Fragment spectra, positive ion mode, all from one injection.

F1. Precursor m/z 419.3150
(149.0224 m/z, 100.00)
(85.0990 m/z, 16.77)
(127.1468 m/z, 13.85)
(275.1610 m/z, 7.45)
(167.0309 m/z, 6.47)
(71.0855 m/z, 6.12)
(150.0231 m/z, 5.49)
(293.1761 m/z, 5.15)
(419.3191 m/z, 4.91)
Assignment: Ion formula C26H43O4+; adduct and structure open. This scan alone may not settle the call. (p = 0.90). Eluted at 15.8 min.
Peak assignments: 149.0224 C8H5O3+; 127.1468 C9H19+; 71.0855 C5H11+
Structure candidates for C26H42O4 [M+H]+, most likely first: Diisononyl phthalate, CC(C)CCCCCCOC(=O)c1ccccc1C(=O)OCCCCCCC(C)C: 13%; bis(4,6-dimethylheptyl) benzene-1,2-dicarboxylate, CC(C)CC(C)CCCOC(=O)c1ccccc1C(=O)OCCCC(C)CC(C)C: 3%; Octyl decyl phthalate, CCCCCCCCCCOC(=O)c1ccccc1C(=O)OCCCCCCCC: 3%; bis(4,5,5-trimethylhexyl) benzene-1,2-dicarboxylate, CC(CCCOC(=O)c1ccccc1C(=O)OCCCC(C)C(C)(C)C)C(C)(C)C: 3%; other: 78%

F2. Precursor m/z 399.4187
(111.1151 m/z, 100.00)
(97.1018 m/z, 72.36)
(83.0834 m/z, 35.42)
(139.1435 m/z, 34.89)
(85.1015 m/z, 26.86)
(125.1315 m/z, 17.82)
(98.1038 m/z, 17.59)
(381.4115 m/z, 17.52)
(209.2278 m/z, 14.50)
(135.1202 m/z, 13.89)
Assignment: Ion formula C26H55O2+; adduct and structure open. Another ion of the same compound would help confirm this. Eluted at 15.9 min.

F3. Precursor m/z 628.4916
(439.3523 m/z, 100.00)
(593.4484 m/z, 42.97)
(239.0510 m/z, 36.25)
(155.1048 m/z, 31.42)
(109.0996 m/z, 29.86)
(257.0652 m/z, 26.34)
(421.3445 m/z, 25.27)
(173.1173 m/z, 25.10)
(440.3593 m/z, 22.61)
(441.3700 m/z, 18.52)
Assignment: Ion formula probably C39H66NO5+. This scan alone may not settle the call. Some main peaks are unassigned, so the spectrum may be mixed. Eluted at 15.9 min.

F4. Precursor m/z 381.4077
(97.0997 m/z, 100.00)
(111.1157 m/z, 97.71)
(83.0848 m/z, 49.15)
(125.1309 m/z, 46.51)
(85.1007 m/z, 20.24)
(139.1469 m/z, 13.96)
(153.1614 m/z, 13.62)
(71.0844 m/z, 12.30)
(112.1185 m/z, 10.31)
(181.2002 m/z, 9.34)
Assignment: Ion formula probably C26H53O+. Another ion of the same compound would help confirm this. (p = 0.66). Eluted at 15.9 min.
Peak assignments: 139.1469 C10H19+; 125.1309 C9H17+; 111.1157 C8H15+; 85.1007 C6H13+; 83.0848 C6H11+; 71.0844 C5H11+

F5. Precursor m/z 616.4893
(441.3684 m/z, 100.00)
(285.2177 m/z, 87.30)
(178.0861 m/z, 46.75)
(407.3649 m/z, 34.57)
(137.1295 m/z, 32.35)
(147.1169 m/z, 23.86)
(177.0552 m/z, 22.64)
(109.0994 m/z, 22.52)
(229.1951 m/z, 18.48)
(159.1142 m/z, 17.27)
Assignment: Ion formula probably C38H66NO5+. This scan alone may not settle the call. (p = 0.69). Eluted at 15.9 min.
Peak assignments: 441.3684 C30H49O2+ (loss of C8H17NO3); 407.3649 C30H47+; 229.1951 C17H25+; 178.0861 C10H12NO2+; 147.1169 C11H15+

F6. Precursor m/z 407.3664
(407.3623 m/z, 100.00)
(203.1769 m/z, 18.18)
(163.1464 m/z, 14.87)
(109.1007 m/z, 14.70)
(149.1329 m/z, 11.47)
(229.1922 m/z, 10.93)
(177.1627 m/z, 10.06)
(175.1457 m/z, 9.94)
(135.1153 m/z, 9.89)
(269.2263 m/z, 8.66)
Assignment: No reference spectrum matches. No formula scored well. Fragments with one fitting formula: 135.1153 C10H15+, 109.1007 C8H13+. Eluted at 15.9 min.

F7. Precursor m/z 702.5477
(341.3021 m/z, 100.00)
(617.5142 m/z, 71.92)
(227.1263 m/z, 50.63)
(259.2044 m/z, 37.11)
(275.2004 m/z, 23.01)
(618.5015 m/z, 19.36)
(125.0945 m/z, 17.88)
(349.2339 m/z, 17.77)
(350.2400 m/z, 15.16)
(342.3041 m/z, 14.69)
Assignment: Tentatively the lipid HexCer 33:1;O3 (C39H75NO9, [M+H]+). The call may need more than this one scan. (p = 0.57). Eluted at 15.8 min.
Peak assignments: 349.2339 C21H33O4+; 341.3021 C21H41O3+; 275.2004 C18H27O2+; 259.2044 C18H27O+; 227.1263 C12H19O4+

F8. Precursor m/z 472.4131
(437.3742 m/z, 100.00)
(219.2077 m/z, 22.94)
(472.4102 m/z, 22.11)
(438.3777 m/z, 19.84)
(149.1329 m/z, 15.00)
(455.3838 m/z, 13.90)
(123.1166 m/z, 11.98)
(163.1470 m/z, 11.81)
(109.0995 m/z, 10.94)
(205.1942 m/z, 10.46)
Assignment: C31H54NO2+; most likely C31H50O2 as [M+NH4]+. No structure assigned. This scan alone may not settle the call. (p = 0.71). Eluted at 15.8 min.
Peak assignments: 472.4102 C31H54NO2+ (precursor); 455.3838 C31H51O2+ (loss of NH3); 437.3742 C31H49O+ (loss of H2O + NH3); 205.1942 C15H25+; 163.1470 C12H19+; 123.1166 C9H15+

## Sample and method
Source: Euphorbia myrsinites
Mass spectrometer: Maxis II q-TOF
Preparation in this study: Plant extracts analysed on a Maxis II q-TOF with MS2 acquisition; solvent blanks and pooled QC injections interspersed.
Title: Various plant parts
Keywords: Euphorbia, LC-MS
Repository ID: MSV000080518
